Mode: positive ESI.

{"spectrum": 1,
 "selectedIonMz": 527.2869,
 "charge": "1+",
 "peaks": [[527.2875,620,"precursor"],[431.9516,37],[346.2125,187,"C19H28N3O3+"],[306.3643,36],[281.1505,386,"C14H21N2O4+"],[247.1441,440,"C14H19N2O2+"],[219.1499,169,"C13H19N2O+"],[197.9795,40],[163.8429,39],[161.8151,35],[120.0811,999,"C8H10N+"],[72.0810,804,"C4H10N+"],[55.0547,52,"C4H7+"]]}
Result: [M+H]+ of C28H38N4O6; a weak lead is Val-Phe-Val-Tyr, CC(C)C(N)C(=O)NC(Cc1ccccc1)C(=O)NC(C(=O)NC(Cc1ccc(O)cc1)C(=O)O)C(C)C or something close to it. Confidence 0.52. RT = 929 s.
Possible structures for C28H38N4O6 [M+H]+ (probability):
  Bilaid B, CC(C)C(NC(=O)C(N)Cc1ccccc1)C(=O)NC(C(=O)NC(Cc1ccc(O)cc1)C(=O)O)C(C)C, p=0.30
  Val-Phe-Val-Tyr, CC(C)C(N)C(=O)NC(Cc1ccccc1)C(=O)NC(C(=O)NC(Cc1ccc(O)cc1)C(=O)O)C(C)C, p=0.10
  none of these, p=0.60

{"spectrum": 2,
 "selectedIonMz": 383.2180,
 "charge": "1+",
 "peaks": [[310.1289,999,"C15H20NO6+ (C4H11N lost)"],[292.1183,132],[250.1078,22],[249.0755,20],[231.0657,345],[163.0754,27],[74.0967,139,"C4H12N+"]]}
Result: Ion formula probably C19H31N2O6+. Confidence 0.51. RT = 810 s.
Possible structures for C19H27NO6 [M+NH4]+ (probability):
  CC(C)(C)OC(=O)CCOCCOCCNC(=O)c1ccc(C=O)cc1, p=0.20
  none of these, p=0.80

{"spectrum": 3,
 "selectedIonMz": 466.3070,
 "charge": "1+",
 "peaks": [[466.3074,999,"precursor"],[435.2657,277,"C27H35N2O3+ (CH5N lost)"],[98.0967,739,"C6H12N+"],[81.0702,15],[56.0499,51,"C3H6N+"]]}
Result: Ion C28H40N3O3+, likely [M+H]+ of C28H39N3O3; structure open. Confidence 0.78. RT = 933 s.
Possible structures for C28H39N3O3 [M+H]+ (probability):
  Deoxycitrinadin B, CNC12CN3C(C)CCCC3CC1C(C)(C)C1(C2)C(=O)Nc2c(C(=O)C3OC3(C)C)cccc21, p=0.39
  none of these, p=0.61

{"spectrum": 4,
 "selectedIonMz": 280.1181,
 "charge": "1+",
 "peaks": [[280.1187,999,"precursor"],[262.1084,329,"C14H16NO4+ (H2O lost)"],[230.0818,335,"C13H12NO3+ (CH6O2 lost)"],[183.8608,58],[89.9531,53]]}
Result: Ion C14H18NO5+, likely [M+H]+ of C14H17NO5; structure open. Confidence 0.83. RT = 907 s

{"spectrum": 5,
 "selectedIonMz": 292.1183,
 "peaks": [[292.1180,598,"precursor"],[274.1078,999,"C15H16NO4+ (H2O lost)"],[230.0815,283,"C13H12NO3+ (C2H6O2 lost)"],[202.0858,35],[162.0916,33]]}
Result: Ion C15H18NO5+, likely [M+H]+ of C15H17NO5; structure open. Confidence 0.78. RT = 861 s

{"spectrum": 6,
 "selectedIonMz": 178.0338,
 "peaks": [[143.1172,51],[119.0495,999,"C8H7O+ (CHNS lost)"],[96.9859,48],[91.0544,965,"C7H7+ (C2HNOS lost)"],[59.0731,49],[58.0656,483],[50.0062,37]]}
Result: Ion formula probably C9H8NOS+. Confidence 0.88. RT = 918 s

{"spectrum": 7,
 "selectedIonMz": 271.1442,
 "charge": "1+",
 "peaks": [[271.1445,999,"precursor"],[230.0874,128],[229.0832,21],[215.0817,24],[214.0739,606,"C12H10N2O2+•"],[199.0509,92,"C11H7N2O2+ (C5H12 lost)"]]}
Result: Likely Quinolactacin A, CCC(C)C1N=C(O)c2c1n(C)c1ccccc1c2=O (C16H18N2O2, [M+H]+). Class: Quinolines and derivatives. Confidence 0.86. RT = 871 s.
Possible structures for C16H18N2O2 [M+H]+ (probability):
  Quinolactacin A, CCC(C)C1N=C(O)c2c1n(C)c1ccccc1c2=O, p=0.86
  Quinolactacin E, CC(C)CC1NC(=O)c2c1n(C)c1ccccc1c2=O, p=0.03
  none of these, p=0.11

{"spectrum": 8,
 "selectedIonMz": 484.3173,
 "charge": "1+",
 "peaks": [[484.3176,999,"precursor"],[453.2750,158,"C27H37N2O4+ (CH5N lost)"],[426.2774,14],[395.2337,39,"C24H31N2O3+ (C4H11NO lost)"],[98.0967,687,"C6H12N+"],[56.0499,21],[55.0546,18]]}
Result: Ion formula probably C28H42N3O4+. Confidence 0.73. RT = 843 s

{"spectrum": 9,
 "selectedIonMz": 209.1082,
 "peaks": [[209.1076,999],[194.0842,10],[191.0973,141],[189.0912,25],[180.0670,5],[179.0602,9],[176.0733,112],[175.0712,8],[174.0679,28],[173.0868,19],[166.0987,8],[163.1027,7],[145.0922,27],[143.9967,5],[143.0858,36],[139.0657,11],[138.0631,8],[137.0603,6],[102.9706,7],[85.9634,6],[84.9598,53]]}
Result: Ion formula probably C12H15O3+. What was isolated is the M+2 isotope of that ion. RT = 870 s

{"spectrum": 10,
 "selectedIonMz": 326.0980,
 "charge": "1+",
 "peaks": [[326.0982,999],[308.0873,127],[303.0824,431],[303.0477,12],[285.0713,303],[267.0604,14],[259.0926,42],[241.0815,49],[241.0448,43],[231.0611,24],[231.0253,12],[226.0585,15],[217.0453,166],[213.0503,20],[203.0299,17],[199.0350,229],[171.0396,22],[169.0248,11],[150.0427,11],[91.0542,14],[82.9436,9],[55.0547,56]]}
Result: Losses from the precursor: H2O to 308.0873. Fragments with one fitting formula: 55.0547 C4H7+. RT = 849 s

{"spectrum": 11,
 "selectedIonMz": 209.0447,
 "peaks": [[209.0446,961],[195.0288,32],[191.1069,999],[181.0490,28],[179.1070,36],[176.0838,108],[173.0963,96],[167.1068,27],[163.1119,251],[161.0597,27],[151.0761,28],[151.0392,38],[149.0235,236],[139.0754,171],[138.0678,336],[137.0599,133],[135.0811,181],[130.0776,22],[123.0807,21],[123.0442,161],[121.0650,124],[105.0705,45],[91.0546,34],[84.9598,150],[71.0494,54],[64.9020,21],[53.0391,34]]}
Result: Ion formula probably C10H9O5+. This spectrum alone may not be enough to confirm it. Some main peaks are unassigned, so the spectrum may be mixed. RT = 950 s

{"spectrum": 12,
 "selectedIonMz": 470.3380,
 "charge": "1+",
 "peaks": [[470.3386,999,"precursor"],[439.2957,240,"C27H39N2O3+ (CH5N lost)"],[254.1531,17],[98.0966,741,"C6H12N+"],[81.0699,39,"C6H9+"],[56.0498,15]]}
Result: Ion C28H44N3O3+, likely [M+H]+ of C28H43N3O3; structure open. Confidence 0.76. RT = 891 s

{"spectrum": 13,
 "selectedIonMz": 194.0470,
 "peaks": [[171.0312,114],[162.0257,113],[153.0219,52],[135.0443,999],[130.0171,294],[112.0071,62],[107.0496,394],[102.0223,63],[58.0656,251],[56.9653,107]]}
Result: Fragments with one fitting formula: 107.0496 C7H7O+, 58.0656 C3H8N+. RT = 947 s

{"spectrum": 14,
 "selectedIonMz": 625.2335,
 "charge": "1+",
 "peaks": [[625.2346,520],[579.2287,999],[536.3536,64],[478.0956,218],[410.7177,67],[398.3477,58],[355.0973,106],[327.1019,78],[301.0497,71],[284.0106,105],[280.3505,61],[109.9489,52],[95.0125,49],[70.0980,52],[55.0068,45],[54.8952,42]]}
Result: Losses from the precursor: CH2O2 to 579.2287. Tentative formulas, best first: C39H33N2O6+, score 0.51. The first would be C39H32N2O6 as [M+H]+. Under C39H33N2O6+: main product ions: 579.2287 C38H31N2O4+, 355.0973 C23H15O4+, 327.1019 C22H15O3+, 95.0125 C5H3O2+. RT = 857 s

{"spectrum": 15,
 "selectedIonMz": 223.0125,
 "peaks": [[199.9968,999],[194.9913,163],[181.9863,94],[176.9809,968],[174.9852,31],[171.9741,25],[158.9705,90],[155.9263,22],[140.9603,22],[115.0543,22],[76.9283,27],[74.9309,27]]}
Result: Likely metal adduct ion. Confidence 0.66. RT = 908 s

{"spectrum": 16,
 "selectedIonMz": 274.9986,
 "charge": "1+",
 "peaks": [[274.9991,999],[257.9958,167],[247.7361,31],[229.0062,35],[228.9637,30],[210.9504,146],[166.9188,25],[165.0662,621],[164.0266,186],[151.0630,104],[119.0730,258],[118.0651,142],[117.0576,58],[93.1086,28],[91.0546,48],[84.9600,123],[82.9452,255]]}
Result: Tentative formulas, best first: C10H9Cl2N2O3+, score 0.56. The first would be C10H8Cl2N2O3 as [M+H]+. Under C10H9Cl2N2O3+: main product ions: 165.0662 C8H9N2O2+, 164.0266 C9H7ClN+, 118.0651 C8H8N+, 91.0546 C7H7+, 84.9600 CH3Cl2+, 82.9452 CHCl2+. RT = 911 s

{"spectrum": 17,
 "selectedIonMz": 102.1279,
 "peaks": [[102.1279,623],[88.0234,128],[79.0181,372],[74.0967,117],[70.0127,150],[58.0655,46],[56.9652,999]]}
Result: Ion formula probably C6H16N+. This spectrum alone may not be enough to confirm it. Some main peaks are unassigned, so the spectrum may be mixed. RT = 902 s

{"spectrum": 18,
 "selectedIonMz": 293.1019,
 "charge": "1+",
 "peaks": [[293.1018,999,"precursor"],[275.0900,149],[269.2494,9],[257.0812,62,"C15H13O4+ (2 H2O lost)"],[247.0968,110,"C14H15O4+ (CH2O2 lost)"],[214.0635,8],[207.1013,43,"C12H15O3+ (C3H2O3 lost)"],[205.0861,21,"C12H13O3+ (C3H4O3 lost)"],[205.0501,10,"C11H9O4+ (C4H8O2 lost)"],[203.0708,77,"C12H11O3+ (C3H6O3 lost)"],[201.0899,17],[189.0913,14,"C12H13O2+"],[188.0829,15],[177.0901,10],[177.0544,12,"C10H9O3+"],[176.0464,11],[172.0532,9],[165.0911,18,"C10H13O2+"],[163.0752,19,"C10H11O2+"],[161.0961,15,"C11H13O+"],[137.0601,18,"C8H9O2+"],[119.0861,9,"C9H11+"],[105.0700,11,"C8H9+"]]}
Result: Ion C15H17O6+, likely [M+H]+ of C15H16O6; structure open. Confidence 0.93. RT = 943 s

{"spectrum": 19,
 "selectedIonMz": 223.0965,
 "peaks": [[223.0967,999,"precursor"],[205.0861,232,"C12H13O3+ (H2O lost)"],[199.9969,225],[194.9917,35],[181.9862,21],[177.0555,10,"C10H9O3+ (C2H6O lost)"],[176.9807,236],[167.0347,11,"C8H7O4+ (C4H8 lost)"],[163.0751,21,"C10H11O2+ (C2H4O2 lost)"],[163.0392,43,"C9H7O3+ (C3H8O lost)"],[158.9700,39],[149.0963,21,"C10H13O+ (C2H2O3 lost)"],[149.0599,125,"C9H9O2+ (C3H6O2 lost)"],[149.0237,12,"C8H5O3+ (C4H10O lost)"],[140.9600,10],[137.0961,11,"C9H13O+ (C3H2O3 lost)"],[135.0806,31,"C9H11O+ (C3H4O3 lost)"],[135.0441,75,"C8H7O2+ (C4H8O2 lost)"],[131.0856,31,"C10H11+ (C2H4O4 lost)"],[121.0648,30,"C8H9O+"],[109.1014,57,"C8H13+"],[107.0857,22,"C8H11+"],[107.0493,12,"C7H7O+"],[93.0700,23,"C7H9+"],[91.0544,43,"C7H7+"],[79.0544,25,"C6H7+"],[68.9974,32,"C3HO2+"],[67.0544,43,"C5H7+"]]}
Result: Ion C12H15O4+, likely [M+H]+ of C12H14O4; structure open. Confidence 0.95. RT = 848 s

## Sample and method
Organism: Eurotium cristatum
Study: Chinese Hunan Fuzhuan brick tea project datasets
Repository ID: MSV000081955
